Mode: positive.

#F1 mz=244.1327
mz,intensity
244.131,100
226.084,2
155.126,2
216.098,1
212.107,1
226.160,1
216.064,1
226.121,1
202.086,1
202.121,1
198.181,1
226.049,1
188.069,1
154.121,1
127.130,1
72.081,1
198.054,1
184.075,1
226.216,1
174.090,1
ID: Ion formula probably C15H18NO2+. Elutes at 268 s.

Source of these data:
Source given for the study: environmental samples
MS platform: LTQ Orbitrap Elite
Material: sea spray aerosol on filter
Dataset: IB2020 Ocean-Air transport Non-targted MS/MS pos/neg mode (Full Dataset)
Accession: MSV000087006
